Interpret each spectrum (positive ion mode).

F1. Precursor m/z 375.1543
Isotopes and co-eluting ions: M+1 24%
90.9415: 44
97.0909: 40
213.1022: 98 <C13H13N2O+>
241.0972: 47 <C14H13N2O2+>
255.1139: 81
271.1082: 58 <C15H15N2O3+>
273.1225: 59 <C15H17N2O3+>
283.8915: 41
287.1392: 53 <C16H19N2O3+ loss of C3H4O3>
301.1224: 38
347.1599: 99 <C18H23N2O5+ loss of CO>
375.1555: 100 <C19H23N2O6+ (precursor)>
-> Best ion formula, uncertain: C19H23N2O6+. Retention time: 0.9 min. CE 50.

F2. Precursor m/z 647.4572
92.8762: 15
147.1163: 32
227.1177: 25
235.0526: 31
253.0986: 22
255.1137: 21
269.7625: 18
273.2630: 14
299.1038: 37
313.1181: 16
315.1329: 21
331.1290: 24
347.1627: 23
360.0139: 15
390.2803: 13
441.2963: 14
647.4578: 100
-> Best ion formula, uncertain: C42H64O3P+. This scan alone may not settle the call. The spectrum may be mixed. Retention time: 0.9 min. CE 50.

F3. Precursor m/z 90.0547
44.0494: 100 <C2H6N+ loss of CH2O2>
69.9795: 12
72.0808: 29
73.0257: 15
79.8815: 11
-> Ion C3H8NO2+, likely [M+H]+ of C3H7NO2; structure open. Retention time: 0.9 min. CE 50.
Candidates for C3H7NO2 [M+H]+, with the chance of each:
- 0.37 beta-Alanine, NCCC(=O)O
- 0.63 none of these

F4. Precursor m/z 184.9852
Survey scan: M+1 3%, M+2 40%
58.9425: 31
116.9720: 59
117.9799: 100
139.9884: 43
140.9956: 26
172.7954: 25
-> Reads as inorganic or metal-containing ion. Retention time: 0.9 min. CE 50.

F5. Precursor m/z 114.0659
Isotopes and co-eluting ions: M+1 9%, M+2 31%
44.0494: 100 <C2H6N+ loss of C2H2N2O>
68.0495: 10
85.8983: 8
114.0663: 95 <C4H8N3O+ (precursor)>
-> Ion C4H8N3O+, likely [M+H]+ of C4H7N3O; structure open. Retention time: 0.9 min. CE 50.
Candidates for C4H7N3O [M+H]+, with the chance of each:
- 0.37 Creatinine, CN1CC(=O)NC1=N
- 0.63 none of these

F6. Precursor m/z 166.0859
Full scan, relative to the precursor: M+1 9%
45.9129: 16
94.0655: 19 <C6H8N+ loss of C3H4O2>
120.0809: 16 <C8H10N+ loss of CH2O2>
123.0679: 36 <C7H9NO+•>
151.0631: 29 <C8H9NO2+•>
166.0862: 100 <C9H12NO2+ (precursor)>
-> Ion C9H12NO2+, likely [M+H]+ of C9H11NO2; structure open. Retention time: 0.9 min. CE 50.

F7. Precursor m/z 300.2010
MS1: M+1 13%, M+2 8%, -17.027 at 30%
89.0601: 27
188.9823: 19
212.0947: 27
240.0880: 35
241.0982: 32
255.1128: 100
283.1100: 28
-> Composition C12H30NO7+; not identified further. Another ion of the same compound would help confirm this. Some main peaks are unassigned, so the spectrum may be mixed. Retention time: 0.9 min. CE 50.

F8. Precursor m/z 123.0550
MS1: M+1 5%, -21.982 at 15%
76.0941: 6
80.0495: 18 <C5H6N+ loss of HNCO>
96.0438: 3 <C5H6NO+ loss of HCN>
123.0552: 100 <C6H7N2O+ (precursor)>
-> [M+H]+ of C6H6N2O; best candidate, uncertain: Nicotinamide, NC(=O)c1cccnc1. Retention time: 1.0 min. CE 50.
Candidates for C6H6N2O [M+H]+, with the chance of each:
- 0.51 Nicotinamide, NC(=O)c1cccnc1
- 0.11 Isonicotinamide, NC(=O)c1ccncc1
- 0.38 none of these

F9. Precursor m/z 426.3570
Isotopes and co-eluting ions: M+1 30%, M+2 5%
60.0806: 17 <C3H10N+>
85.0284: 100 <C4H5O2+>
94.9228: 13
94.9630: 11
251.9864: 13
339.2315: 14
-> Best ion formula, uncertain: C25H48NO4+. Likely class: Fatty Acyls. Retention time: 1.0 min. CE 50.

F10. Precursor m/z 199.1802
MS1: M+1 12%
74.0965: 100 <C4H12N+>
100.0761: 23 <C5H10NO+ loss of C6H13N>
129.1396: 21
172.2158: 22
182.1477: 22
-> Ion C11H23N2O+, likely [M+H]+ of C11H22N2O; structure open. Likely class: Organic carbonic acids and derivatives. Retention time: 1.0 min. CE 50.
Candidates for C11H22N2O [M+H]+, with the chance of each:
- 0.44 3-cyclohexyl-1,1-diethylurea, CCN(CC)C(=O)NC1CCCCC1
- 0.56 none of these

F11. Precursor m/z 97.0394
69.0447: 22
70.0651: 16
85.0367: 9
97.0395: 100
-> Ion C4H5N2O+, likely [M+H]+ of C4H4N2O; structure open. The spectrum may be mixed. Retention time: 1.0 min. CE 50.

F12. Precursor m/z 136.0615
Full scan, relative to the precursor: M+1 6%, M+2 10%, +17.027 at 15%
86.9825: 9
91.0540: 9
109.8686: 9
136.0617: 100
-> Best ion formula, uncertain: C5H6N5+. Retention time: 1.0 min. CE 50.

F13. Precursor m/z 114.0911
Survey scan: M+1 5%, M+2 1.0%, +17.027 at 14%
41.0386: 2 <C3H5+ loss of C3H7NO>
42.0337: 2 <C2H4N+ loss of C4H8O>
44.0131: 3 <CH2NO+ loss of C5H10>
44.0494: 17 <C2H6N+ loss of C4H6O>
55.0543: 2 <C4H7+ loss of C2H5NO>
68.0494: 3 <C4H6N+ loss of C2H6O>
69.0698: 6 <C5H9+ loss of CH3NO>
79.0541: 7 <C6H7+ loss of H2O + NH3>
86.0598: 2 <C4H8NO+ loss of C2H4>
86.0710: 3
96.0806: 5 <C6H10N+ loss of H2O>
97.0653: 2 <C6H9O+ loss of NH3>
114.0912: 100 <C6H12NO+ (precursor)>
-> Likely Caprolactam, OC1=NCCCCC1 (C6H11NO, [M+H]+). Likely class: Lactams. Retention time: 1.0 min. CE 50.
Candidates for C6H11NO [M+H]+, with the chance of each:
- 0.79 Caprolactam, OC1=NCCCCC1
- 0.09 Cyclohexanone oxime, ON=C1CCCCC1
- 0.12 none of these

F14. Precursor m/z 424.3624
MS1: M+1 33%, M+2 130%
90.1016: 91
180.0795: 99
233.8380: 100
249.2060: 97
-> Best ion formula, uncertain: C22H50NO6+. This scan alone may not settle the call. Retention time: 1.0 min. CE 50.

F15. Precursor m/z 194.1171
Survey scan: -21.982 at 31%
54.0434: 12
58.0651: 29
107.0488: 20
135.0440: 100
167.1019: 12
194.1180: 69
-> Losses from the precursor: C3H9N to 135.0440. Low-mass fragments fit 107.0488 C7H7O+, 58.0651 C3H8N+. Retention time: 1.1 min. CE 50.

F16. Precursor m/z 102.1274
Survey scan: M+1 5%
46.0654: 5 <C2H8N+ loss of C4H8>
58.0650: 9 <C3H8N+ loss of C3H8>
74.0966: 12 <C4H12N+ loss of C2H4>
102.1276: 100 <C6H16N+ (precursor)>
-> Tentatively Triethylamine, CCN(CC)CC or a related isomer (C6H15N, [M+H]+). Likely class: Organonitrogen compounds. Retention time: 1.1 min. CE 50.
Candidates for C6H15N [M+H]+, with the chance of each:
- 0.48 Triethylamine, CCN(CC)CC
- 0.52 none of these

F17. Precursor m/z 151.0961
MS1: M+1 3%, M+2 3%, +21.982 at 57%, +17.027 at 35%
45.0335: 100 <C2H5O+>
72.0255: 18
89.0599: 32 <C4H9O2+ loss of C2H6O2>
95.0681: 35
-> Ion C6H15O4+, likely [M+H]+ of C6H14O4; structure open. Retention time: 1.1 min. CE 50.
Candidates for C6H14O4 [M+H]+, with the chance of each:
- 0.38 Triethylene glycol, OCCOCCOCCO
- 0.62 none of these

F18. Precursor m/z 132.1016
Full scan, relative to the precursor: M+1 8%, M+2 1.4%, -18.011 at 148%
44.0494: 12 <C2H6N+ loss of C4H8O2>
69.0699: 9 <C5H9+ loss of CH5NO2>
86.0963: 100 <C5H12N+ loss of CH2O2>
88.0752: 6 <C4H10NO+ loss of C2H4O>
132.1024: 8 <C6H14NO2+ (precursor)>
-> Likely Leucine, CC(C)CC(N)C(=O)O or a close isomer (C6H13NO2, [M+H]+). Likely class: Carboxylic acids and derivatives. Retention time: 1.1 min. CE 50.
Candidates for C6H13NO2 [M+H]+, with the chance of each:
- 0.82 Leucine, CC(C)CC(N)C(=O)O
- 0.18 none of these

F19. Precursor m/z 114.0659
42.0340: 8 <C2H4N+ loss of C2H4N2O>
44.0494: 95 <C2H6N+ loss of C2H2N2O>
69.0694: 20
72.0809: 11
79.0541: 16
86.0711: 11 <C3H8N3+ loss of CO>
96.0805: 17
114.0660: 100 <C4H8N3O+ (precursor)>
-> Ion C4H8N3O+, likely [M+H]+ of C4H7N3O; structure open. This scan alone may not settle the call. The spectrum may be mixed. Retention time: 1.1 min. CE 50.
Candidates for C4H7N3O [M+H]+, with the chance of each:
- 0.44 Creatinine, CN1CC(=O)NC1=N
- 0.56 none of these

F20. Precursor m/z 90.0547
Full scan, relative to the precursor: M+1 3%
42.9146: 9
44.0494: 100 <C2H6N+ loss of CH2O2>
72.0808: 50
90.0546: 8 <C3H8NO2+ (precursor)>
-> Ion C3H8NO2+, likely [M+H]+ of C3H7NO2; structure open. Retention time: 1.1 min. CE 50.
Candidates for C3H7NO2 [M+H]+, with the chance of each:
- 0.14 Alanine, CC(N)C(=O)O
- 0.86 none of these

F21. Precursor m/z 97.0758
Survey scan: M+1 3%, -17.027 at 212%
43.0542: 5 <C3H7+ loss of C2H2N2>
57.0082: 4
69.0448: 16 <C3H5N2+ loss of C2H4>
70.0654: 9 <C4H8N+ loss of HCN>
97.0759: 100 <C5H9N2+ (precursor)>
-> Ion C5H9N2+, likely [M+H]+ of C5H8N2; structure open. Retention time: 1.1 min. CE 50.

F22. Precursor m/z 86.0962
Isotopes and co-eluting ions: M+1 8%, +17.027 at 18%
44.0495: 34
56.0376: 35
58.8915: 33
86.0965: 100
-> Best ion formula, uncertain: C5H12N+. Possibly formed in the source. Retention time: 1.1 min. CE 50.

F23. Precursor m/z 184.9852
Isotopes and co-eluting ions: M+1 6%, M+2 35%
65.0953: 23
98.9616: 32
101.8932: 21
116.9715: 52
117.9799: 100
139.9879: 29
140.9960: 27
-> Reads as inorganic or metal-containing ion. Retention time: 1.1 min. CE 50.

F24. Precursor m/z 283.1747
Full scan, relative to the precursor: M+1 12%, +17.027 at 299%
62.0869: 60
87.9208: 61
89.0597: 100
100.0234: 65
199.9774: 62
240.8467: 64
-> [M+H]+ of C12H26O7; best candidate, uncertain: Hexaethylene glycol, OCCOCCOCCOCCOCCOCCO. Some main peaks are unassigned, so the spectrum may be mixed. Retention time: 1.1 min. CE 50.

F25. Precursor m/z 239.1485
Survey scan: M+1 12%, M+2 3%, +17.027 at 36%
63.9531: 33
69.0151: 27
78.9339: 31
89.0598: 100 <C4H9O2+>
-> Ion C10H23O6+, likely [M+H]+ of C10H22O6; structure open. Retention time: 1.1 min. CE 50.
Candidates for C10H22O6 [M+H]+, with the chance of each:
- 0.48 pentaethylene glycol, OCCOCCOCCOCCOCCO
- 0.52 none of these

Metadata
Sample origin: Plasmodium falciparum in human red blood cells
Instrument: Thermo Orbitrap Exploris 240
Health: infected
Dose: 41 µM
Time: 8 h
Material: red blood cells
Strain: PfD7-GFP
Sample metadata: chromatography: HILIC; Atlantis Premier BEH Z-HILIC (100 x 2.1mm, 1.7um)
Project: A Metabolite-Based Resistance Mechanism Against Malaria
